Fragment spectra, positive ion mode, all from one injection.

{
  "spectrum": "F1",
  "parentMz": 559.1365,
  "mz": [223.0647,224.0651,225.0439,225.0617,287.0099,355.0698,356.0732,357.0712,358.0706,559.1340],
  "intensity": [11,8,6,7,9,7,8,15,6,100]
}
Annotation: Unknown. It comes off at 2942 s.

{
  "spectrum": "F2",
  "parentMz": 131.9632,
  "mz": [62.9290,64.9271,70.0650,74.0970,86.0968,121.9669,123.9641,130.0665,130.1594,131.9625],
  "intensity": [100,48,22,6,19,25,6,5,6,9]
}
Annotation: Likely inorganic or metal-containing ion. Estimated probability 0.80. It comes off at 2934 s.

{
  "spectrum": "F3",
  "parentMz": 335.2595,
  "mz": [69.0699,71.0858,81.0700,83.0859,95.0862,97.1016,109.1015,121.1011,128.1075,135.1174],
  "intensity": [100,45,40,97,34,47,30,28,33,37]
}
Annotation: Fragments with one fitting formula: 135.1174 C10H15+, 128.1075 C7H14NO+, 121.1011 C9H13+, 109.1015 C8H13+, 97.1016 C7H13+, 95.0862 C7H11+, 83.0859 C6H11+, 81.0700 C6H9+, 71.0858 C5H11+, 69.0699 C5H9+. It comes off at 2940 s.

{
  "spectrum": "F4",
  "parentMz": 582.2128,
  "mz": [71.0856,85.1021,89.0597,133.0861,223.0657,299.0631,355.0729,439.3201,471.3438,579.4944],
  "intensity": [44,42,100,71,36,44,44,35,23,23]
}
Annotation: Fragments with one fitting formula: 89.0597 C4H9O2+, 85.1021 C6H13+, 71.0856 C5H11+. It comes off at 2948 s.

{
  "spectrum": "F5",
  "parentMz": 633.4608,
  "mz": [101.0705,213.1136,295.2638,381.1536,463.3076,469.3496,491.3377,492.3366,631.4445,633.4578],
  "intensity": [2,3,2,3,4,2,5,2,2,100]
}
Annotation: Fragments with one fitting formula: 101.0705 C4H9N2O+. It comes off at 2938 s.

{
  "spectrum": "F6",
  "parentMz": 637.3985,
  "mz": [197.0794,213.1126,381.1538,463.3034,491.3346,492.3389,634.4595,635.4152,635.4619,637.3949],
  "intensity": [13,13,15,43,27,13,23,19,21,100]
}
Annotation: No annotation. It comes off at 2935 s.

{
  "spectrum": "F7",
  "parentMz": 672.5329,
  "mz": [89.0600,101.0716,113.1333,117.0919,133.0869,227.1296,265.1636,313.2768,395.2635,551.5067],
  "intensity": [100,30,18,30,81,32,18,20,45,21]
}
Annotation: Fragments with one fitting formula: 133.0869 C6H13O3+, 117.0919 C6H13O2+, 113.1333 C8H17+, 101.0716 C4H9N2O+, 89.0600 C4H9O2+. It comes off at 2932 s.

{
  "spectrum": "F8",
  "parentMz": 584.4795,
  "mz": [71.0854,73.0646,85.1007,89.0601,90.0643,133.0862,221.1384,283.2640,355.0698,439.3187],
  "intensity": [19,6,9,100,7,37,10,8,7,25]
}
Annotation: Fragments with one fitting formula: 89.0601 C4H9O2+, 85.1007 C6H13+, 71.0854 C5H11+. It comes off at 2950 s.

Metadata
Instrument: maXis
Run type: blank
Project: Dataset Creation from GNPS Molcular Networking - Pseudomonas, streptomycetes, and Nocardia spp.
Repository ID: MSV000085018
